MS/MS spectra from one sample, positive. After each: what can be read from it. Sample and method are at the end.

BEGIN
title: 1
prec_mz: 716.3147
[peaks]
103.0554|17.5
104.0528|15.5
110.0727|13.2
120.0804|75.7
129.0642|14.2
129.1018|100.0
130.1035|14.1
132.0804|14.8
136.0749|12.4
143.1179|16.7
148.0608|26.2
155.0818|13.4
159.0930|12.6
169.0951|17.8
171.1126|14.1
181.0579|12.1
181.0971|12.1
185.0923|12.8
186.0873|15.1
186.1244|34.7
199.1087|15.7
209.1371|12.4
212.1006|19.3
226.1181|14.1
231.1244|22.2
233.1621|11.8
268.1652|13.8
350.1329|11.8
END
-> Small ions: 132.0804 C9H10N+, 120.0804 C8H10N+. Often a marker: 120.0804 (phenylalanine immonium); isomers are possible. Observed at 5.9 min.

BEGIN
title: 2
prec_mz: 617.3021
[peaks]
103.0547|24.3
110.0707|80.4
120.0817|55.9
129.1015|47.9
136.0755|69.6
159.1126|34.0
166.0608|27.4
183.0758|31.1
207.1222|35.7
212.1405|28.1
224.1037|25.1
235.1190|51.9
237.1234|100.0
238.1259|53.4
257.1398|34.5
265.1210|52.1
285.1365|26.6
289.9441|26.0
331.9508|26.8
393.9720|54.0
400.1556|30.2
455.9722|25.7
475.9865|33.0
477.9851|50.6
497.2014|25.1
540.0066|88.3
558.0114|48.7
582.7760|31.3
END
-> Small ions: 120.0817 C8H10N+, 103.0547 C8H7+. Often a marker: 120.0817 (phenylalanine immonium); isomers are possible. Observed at 4.3 min.

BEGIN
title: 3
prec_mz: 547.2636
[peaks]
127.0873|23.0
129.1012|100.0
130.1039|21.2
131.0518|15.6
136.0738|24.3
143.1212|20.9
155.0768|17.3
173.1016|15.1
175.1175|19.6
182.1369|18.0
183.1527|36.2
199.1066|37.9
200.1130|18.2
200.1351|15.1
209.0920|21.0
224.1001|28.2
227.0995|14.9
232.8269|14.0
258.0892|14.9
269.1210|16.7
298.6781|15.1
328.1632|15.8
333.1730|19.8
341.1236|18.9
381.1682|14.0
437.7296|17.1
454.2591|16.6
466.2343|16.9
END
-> Small ions: 173.1016 C6H13N4O2+, 127.0873 C6H11N2O+. Observed at 3.3 min.

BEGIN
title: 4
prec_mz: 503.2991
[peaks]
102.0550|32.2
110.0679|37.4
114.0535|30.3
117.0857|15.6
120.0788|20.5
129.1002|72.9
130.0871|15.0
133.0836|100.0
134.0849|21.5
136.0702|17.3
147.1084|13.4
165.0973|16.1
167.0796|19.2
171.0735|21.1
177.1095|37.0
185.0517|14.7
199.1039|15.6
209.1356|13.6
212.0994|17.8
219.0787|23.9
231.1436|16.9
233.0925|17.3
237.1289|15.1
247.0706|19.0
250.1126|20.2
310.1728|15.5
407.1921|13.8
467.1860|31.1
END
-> Small ions: 130.0871 C6H12NO2+, 102.0550 C4H8NO2+. Observed at 3.6 min.

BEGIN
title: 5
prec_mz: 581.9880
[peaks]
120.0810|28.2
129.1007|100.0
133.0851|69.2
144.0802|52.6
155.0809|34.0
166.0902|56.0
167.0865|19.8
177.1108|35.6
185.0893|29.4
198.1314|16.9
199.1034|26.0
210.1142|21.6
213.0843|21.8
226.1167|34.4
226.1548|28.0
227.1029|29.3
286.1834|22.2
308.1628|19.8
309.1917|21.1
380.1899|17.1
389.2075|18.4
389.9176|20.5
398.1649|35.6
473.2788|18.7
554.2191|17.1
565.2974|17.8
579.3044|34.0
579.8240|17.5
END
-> Small ions: 144.0802 C10H10N+, 120.0810 C8H10N+. Often a marker: 120.0810 (phenylalanine immonium); isomers are possible. Observed at 4.9 min.

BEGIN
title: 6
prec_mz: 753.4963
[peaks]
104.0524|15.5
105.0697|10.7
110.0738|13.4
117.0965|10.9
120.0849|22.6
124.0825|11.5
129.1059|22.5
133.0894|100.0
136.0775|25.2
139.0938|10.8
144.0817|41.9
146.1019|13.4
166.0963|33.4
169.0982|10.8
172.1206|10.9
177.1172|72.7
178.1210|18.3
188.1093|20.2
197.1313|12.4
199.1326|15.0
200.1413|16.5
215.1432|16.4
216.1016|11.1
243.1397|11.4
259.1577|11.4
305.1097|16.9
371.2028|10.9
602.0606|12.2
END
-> Small ions: 105.0697 C8H9+. Observed at 5.3 min.

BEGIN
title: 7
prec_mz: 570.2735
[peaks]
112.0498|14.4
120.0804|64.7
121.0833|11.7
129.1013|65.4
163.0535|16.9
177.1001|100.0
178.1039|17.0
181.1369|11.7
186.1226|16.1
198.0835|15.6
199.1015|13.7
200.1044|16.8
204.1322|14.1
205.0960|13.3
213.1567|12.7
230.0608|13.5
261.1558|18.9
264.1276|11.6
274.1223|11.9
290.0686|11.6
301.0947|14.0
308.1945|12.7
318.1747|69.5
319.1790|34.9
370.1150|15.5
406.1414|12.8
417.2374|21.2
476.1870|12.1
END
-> Small ions: 120.0804 C8H10N+. Often a marker: 120.0804 (phenylalanine immonium); isomers are possible. Observed at 3.7 min.

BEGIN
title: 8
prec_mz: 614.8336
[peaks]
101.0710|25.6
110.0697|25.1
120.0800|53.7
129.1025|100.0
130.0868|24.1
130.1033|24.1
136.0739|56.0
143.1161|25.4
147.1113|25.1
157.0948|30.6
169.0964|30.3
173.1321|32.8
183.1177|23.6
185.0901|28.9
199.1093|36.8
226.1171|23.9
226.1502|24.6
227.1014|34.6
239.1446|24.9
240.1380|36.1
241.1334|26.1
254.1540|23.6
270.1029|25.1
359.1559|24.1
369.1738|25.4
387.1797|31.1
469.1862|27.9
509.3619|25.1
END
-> Small ions: 173.1321 C13H17+, 147.1113 C6H15N2O2+, 130.0868 C6H12NO2+, 101.0710 C4H9N2O+. Observed at 4.0 min.

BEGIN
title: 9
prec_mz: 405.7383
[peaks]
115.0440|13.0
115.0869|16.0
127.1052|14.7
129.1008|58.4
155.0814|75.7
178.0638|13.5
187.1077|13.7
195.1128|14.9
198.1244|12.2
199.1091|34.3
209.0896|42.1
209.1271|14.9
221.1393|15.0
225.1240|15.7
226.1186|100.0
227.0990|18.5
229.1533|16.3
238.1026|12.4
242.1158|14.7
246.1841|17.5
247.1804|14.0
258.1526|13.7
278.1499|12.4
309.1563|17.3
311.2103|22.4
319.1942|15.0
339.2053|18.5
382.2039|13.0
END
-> Small ions: 115.0869 C5H11N2O+. Observed at 3.3 min.

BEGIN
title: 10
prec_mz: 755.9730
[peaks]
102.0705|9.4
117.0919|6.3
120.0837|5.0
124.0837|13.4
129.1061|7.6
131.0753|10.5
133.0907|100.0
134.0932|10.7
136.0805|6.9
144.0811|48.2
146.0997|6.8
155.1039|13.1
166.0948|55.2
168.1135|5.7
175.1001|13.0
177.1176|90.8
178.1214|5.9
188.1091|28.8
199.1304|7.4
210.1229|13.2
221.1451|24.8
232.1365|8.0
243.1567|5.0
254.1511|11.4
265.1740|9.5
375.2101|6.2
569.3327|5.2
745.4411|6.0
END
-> Small ions: 144.0811 C10H10N+, 117.0919 C6H13O2+. Observed at 5.3 min.

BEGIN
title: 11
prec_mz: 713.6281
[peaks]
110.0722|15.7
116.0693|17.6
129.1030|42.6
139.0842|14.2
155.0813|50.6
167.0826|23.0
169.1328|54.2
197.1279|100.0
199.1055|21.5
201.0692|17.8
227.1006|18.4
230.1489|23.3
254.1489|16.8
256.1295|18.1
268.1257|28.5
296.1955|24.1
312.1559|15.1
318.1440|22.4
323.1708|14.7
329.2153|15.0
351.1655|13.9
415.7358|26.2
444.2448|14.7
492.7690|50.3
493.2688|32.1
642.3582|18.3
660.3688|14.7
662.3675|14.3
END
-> Small ions: 129.1030 C6H13N2O+, 116.0693 C5H10NO2+. Observed at 4.2 min.

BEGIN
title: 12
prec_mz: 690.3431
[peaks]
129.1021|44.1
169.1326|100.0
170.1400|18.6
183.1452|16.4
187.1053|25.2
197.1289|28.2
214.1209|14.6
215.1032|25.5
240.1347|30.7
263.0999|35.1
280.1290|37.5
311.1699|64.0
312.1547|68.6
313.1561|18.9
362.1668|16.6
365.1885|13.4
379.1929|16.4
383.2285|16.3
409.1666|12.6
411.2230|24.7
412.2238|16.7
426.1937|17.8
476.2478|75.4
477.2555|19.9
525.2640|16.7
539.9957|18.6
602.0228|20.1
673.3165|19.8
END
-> Best ion formula, uncertain: C32H48N7O10+. Confidence 0.52. Observed at 4.0 min.
Annotated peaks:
- m/z 673.3165 C32H45N6O10+ (loss of NH3)
- m/z 412.2238 C23H30N3O4+
- m/z 240.1347 C11H18N3O3+
- m/z 214.1209 C14H16NO+
- m/z 197.1289 C10H17N2O2+
- m/z 170.1400 C7H16N5+
- m/z 169.1326 C9H17N2O+
- m/z 129.1021 C6H13N2O+
Chance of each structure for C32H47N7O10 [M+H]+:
- 16% NCCCCC(NC(=O)C(CO)NC(=O)C1CCCN1C(=O)C(N)Cc1ccc(O)cc1)C(=O)N1CCCC1C(=O)NC(C=O)CC(=O)O
- 84% not listed

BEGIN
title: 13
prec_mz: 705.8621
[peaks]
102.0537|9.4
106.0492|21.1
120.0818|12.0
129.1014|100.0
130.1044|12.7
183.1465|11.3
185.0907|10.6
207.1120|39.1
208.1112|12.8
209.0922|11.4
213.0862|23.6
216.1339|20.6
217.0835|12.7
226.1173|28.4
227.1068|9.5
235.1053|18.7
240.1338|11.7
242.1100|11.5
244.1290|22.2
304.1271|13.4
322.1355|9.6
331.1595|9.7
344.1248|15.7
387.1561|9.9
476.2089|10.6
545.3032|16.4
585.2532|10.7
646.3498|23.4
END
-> Small ions: 106.0492 C3H8NO3+, 102.0537 C4H8NO2+. Observed at 3.7 min.

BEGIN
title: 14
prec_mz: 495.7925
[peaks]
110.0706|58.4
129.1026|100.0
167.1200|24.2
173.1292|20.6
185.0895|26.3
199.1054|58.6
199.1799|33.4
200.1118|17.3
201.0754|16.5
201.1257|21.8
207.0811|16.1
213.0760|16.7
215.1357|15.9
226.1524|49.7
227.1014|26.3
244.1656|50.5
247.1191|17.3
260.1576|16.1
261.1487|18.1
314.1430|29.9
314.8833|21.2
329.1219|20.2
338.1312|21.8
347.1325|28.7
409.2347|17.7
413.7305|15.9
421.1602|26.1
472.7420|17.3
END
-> Small ions: 129.1026 C6H13N2O+. Observed at 3.1 min.

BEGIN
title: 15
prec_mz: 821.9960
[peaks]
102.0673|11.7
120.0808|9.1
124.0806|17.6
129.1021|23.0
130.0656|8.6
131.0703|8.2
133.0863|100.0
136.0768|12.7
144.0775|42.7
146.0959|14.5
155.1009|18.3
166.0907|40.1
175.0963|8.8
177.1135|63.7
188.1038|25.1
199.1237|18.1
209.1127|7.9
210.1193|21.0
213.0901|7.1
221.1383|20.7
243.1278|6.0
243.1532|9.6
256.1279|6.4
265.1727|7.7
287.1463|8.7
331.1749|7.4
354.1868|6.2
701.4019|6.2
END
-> Small ions: 146.0959 C10H12N+, 130.0656 C9H8N+, 120.0808 C8H10N+. Observed at 5.4 min.

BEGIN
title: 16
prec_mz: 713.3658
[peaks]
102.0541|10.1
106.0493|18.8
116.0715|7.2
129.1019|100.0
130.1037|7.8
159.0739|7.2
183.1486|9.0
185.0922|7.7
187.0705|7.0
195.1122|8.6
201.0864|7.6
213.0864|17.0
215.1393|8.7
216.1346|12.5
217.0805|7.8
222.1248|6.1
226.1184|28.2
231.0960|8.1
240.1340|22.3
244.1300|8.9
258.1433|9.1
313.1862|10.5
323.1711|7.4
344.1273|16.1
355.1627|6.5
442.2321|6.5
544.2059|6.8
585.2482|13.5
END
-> Small ions: 116.0715 C5H10NO2+, 106.0493 C3H8NO3+, 102.0541 C4H8NO2+. Observed at 3.7 min.

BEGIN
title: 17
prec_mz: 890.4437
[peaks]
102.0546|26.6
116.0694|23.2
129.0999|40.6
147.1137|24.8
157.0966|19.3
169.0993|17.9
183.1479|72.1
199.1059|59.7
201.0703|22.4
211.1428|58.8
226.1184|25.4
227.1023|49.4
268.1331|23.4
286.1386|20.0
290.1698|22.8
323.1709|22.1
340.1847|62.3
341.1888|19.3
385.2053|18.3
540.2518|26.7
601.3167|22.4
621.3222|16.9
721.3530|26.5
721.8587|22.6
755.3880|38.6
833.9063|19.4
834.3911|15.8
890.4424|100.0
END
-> Small ions: 116.0694 C5H10NO2+, 102.0546 C4H8NO2+. Observed at 4.0 min.

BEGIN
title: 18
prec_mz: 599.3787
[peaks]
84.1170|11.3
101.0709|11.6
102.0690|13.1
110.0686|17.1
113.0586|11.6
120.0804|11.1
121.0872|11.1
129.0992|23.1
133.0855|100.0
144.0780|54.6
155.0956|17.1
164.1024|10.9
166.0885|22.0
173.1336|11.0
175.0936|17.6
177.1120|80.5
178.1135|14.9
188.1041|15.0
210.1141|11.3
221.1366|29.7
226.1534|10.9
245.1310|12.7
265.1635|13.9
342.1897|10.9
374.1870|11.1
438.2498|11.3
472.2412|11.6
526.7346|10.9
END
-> Small ions: 120.0804 C8H10N+, 101.0709 C4H9N2O+. Observed at 5.0 min.

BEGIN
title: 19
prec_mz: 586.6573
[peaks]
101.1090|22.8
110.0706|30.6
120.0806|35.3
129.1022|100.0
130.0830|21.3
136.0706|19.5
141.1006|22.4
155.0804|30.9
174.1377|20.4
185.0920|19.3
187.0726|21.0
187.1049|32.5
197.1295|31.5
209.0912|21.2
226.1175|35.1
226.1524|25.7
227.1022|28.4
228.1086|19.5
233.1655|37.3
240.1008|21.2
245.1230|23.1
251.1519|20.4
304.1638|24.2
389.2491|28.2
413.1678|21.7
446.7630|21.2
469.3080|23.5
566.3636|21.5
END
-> Small ions: 120.0806 C8H10N+. Often a marker: 120.0806 (phenylalanine immonium); isomers are possible. Observed at 4.5 min.

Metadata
Organism or sample type: Homo sapiens
Instrument: maXis
Study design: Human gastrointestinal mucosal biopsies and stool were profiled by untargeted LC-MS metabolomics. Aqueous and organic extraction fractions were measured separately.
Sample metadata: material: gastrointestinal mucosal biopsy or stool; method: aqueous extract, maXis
Study: Human dataset
MassIVE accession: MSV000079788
